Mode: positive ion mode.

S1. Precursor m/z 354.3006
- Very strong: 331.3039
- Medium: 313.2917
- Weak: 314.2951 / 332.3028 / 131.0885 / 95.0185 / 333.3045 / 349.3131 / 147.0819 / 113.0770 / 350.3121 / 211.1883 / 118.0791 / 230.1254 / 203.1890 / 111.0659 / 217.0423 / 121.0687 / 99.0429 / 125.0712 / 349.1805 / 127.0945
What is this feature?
Tentative composition C21H40NO3+. Much of the strong signal is not assigned to this ion. Retention 7.9 min.

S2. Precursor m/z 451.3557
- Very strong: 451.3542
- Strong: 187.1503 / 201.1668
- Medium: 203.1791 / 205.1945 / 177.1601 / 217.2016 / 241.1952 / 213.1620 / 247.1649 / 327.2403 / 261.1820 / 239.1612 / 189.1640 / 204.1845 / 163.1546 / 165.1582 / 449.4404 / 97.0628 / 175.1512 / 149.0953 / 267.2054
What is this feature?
Ion formula C31H47O2+; adduct and structure open. A better scan would help confirm this. Much of the strong signal is not assigned to this ion. Retention 7.9 min.

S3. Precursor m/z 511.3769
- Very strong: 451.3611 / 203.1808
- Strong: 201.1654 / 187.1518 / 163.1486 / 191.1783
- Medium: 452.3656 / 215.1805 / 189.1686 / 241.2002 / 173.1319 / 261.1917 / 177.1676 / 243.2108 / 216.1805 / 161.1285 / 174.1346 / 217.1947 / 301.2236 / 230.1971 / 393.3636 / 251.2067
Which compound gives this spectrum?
Ion formula C33H51O4+; adduct and structure open. Retention 7.9 min.

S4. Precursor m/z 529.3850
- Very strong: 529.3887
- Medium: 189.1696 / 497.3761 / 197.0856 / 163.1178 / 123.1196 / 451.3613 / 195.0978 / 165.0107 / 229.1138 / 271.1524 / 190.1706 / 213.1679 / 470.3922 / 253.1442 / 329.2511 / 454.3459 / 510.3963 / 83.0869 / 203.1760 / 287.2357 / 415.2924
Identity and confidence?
Tentative composition C33H53O5+. A better scan would help confirm this. Much of the strong signal is not assigned to this ion. Retention 7.9 min.

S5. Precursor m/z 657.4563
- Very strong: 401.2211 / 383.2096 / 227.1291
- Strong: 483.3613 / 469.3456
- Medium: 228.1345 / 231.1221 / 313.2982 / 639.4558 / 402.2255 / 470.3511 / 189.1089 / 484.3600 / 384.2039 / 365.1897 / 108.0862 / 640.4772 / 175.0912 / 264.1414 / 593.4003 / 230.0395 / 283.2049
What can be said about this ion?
Ion formula C36H65O10+; adduct and structure open. A better scan would help confirm this. Much of the strong signal is not assigned to this ion. Retention 7.9 min.

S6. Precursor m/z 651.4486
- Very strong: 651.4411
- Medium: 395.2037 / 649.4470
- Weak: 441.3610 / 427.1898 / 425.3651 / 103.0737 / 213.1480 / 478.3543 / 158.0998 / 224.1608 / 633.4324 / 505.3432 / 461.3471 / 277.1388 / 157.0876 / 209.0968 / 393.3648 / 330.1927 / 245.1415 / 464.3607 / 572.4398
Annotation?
Tentative composition C35H64NaO9+. Another ion of the same compound would help confirm this. Retention 8.0 min.

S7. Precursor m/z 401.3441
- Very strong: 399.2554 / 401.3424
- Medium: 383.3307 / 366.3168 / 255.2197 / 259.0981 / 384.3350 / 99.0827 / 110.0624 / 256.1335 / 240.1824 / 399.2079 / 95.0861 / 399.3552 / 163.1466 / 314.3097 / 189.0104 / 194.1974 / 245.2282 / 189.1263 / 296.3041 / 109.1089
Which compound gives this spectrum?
Ion formula C27H45O2+; adduct and structure open. A better scan would help confirm this. Much of the strong signal is not assigned to this ion. Retention 8.0 min.

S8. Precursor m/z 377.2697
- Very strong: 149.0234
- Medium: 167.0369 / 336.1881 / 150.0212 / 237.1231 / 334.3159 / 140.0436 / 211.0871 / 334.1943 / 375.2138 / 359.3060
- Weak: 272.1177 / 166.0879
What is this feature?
Tentative composition C23H37O4+. A better scan would help confirm this. Much of the strong signal is not assigned to this ion. Retention 8.1 min.

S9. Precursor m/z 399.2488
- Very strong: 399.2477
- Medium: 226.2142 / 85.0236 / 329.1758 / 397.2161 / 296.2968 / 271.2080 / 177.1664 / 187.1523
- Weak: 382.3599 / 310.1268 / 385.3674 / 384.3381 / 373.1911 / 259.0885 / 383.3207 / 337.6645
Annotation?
Tentative composition C23H36NaO4+. A better scan would help confirm this. Retention 8.1 min.

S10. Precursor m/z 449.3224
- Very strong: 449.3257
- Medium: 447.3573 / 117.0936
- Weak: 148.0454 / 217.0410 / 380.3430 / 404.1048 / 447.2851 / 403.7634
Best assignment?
Tentative composition C25H46NaO5+. Another ion of the same compound would help confirm this. Retention 8.1 min.

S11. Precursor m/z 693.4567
- Very strong: 693.4542 [C37H66NaO10+ precursor]
- Weak: 691.4587 / 437.2174 [C21H34NaO8+] / 505.3469 [C28H50NaO6+] / 506.3496 / 115.0755 [C6H11O2+] / 313.1943 / 211.1012 / 89.0611 / 212.1116 / 253.1110 / 133.0858 / 249.1131 [C14H17O4+] / 690.5095 / 189.1051 / 416.2346 / 251.1279 [C14H19O4+] / 175.1332 [C9H19O3+] / 381.2020 / 491.3337 / 125.0958 [C8H13O+] / 277.1565
What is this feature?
Tentative composition C37H66NaO10+. Class: Glycerolipids. A better scan would help confirm this. (p = 0.88). Retention 8.1 min.

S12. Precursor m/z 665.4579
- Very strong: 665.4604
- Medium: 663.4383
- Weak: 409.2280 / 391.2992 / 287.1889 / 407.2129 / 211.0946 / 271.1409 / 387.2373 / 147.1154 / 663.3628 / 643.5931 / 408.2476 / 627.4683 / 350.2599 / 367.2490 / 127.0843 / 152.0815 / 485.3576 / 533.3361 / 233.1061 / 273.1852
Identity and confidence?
Tentative composition C36H66NaO9+. Another ion of the same compound would help confirm this. Retention 8.1 min.

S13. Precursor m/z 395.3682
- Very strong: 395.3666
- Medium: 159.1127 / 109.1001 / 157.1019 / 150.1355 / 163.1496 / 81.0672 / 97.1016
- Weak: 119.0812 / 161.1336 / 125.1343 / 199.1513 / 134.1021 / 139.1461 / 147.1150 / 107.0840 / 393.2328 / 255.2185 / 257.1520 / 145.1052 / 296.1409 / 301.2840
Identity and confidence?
Tentative composition C29H47+. A better scan would help confirm this. Retention 8.3 min.

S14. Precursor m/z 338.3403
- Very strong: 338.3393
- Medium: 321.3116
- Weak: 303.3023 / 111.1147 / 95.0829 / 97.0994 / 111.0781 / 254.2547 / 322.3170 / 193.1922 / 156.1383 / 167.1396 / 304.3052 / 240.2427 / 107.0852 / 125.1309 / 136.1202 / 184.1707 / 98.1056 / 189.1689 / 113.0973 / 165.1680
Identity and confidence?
Tentative composition C22H44NO+. Retention 8.3 min.

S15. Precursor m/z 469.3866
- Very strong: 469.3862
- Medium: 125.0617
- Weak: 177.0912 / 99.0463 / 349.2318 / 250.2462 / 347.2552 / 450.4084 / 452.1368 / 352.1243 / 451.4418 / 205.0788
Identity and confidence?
Tentative composition C26H54NaO5+. Another ion of the same compound would help confirm this. Retention 8.4 min.

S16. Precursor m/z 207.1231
- Very strong: 207.1230 [C10H15N4O+ precursor]
- Medium: 148.0860 [C8H10N3+ (loss of C2H5NO)] / 165.1126 [C8H13N4+ (loss of C2H2O)] / 166.0910 / 124.0864 [C6H10N3+ (loss of C4H5NO)] / 150.0618
- Weak: 162.0977
What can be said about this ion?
Ion C10H15N4O+, likely [M+H]+ of C10H14N4O; structure open. A better scan would help confirm this. (p = 0.75). Retention 8.6 min.

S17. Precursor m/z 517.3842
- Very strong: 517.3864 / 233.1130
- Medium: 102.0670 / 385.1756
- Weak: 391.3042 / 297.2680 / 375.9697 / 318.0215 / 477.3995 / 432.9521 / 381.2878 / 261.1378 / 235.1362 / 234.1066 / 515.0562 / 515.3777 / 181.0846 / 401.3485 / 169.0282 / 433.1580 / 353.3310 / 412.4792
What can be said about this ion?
Tentative composition C32H53O5+. A better scan would help confirm this. Retention 8.6 min.

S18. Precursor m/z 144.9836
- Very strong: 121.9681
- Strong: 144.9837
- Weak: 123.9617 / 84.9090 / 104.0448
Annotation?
Tentative composition C5H2N2NaS+. A better scan would help confirm this. Much of the strong signal is not assigned to this ion. Retention 8.7 min.

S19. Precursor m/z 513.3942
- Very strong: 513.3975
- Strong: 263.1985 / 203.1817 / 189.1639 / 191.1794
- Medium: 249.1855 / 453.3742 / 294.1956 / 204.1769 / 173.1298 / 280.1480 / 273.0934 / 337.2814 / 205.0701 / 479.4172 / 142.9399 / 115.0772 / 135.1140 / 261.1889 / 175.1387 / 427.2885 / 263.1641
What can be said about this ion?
Ion formula C33H53O4+; adduct and structure open. Retention 8.8 min.

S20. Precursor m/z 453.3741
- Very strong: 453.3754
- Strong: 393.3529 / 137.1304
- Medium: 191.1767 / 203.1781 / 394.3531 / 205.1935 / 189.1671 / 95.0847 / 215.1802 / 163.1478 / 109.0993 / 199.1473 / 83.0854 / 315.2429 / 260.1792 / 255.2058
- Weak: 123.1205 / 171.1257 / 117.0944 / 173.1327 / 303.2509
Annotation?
Ion formula C31H49O2+; adduct and structure open. Retention 8.8 min.

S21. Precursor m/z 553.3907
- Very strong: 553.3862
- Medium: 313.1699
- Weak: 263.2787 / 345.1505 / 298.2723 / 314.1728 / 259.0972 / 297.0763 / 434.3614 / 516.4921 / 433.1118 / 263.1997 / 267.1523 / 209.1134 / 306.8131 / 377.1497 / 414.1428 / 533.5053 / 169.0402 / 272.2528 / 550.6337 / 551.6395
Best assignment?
Tentative composition C33H54NaO5+. A better scan would help confirm this. Retention 8.9 min.

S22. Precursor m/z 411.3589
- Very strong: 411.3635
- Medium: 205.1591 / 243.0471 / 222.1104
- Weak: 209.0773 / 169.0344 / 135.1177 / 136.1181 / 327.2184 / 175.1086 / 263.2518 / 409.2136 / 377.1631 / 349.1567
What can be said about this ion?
Tentative composition C29H47O+. A better scan would help confirm this. Retention 9.0 min.

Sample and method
Organism or sample type: Homo sapiens
Acquired on: maXis
Preparation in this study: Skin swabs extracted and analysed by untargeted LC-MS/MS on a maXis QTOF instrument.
Clinical group: psoriasis
Material: skin swab
Study: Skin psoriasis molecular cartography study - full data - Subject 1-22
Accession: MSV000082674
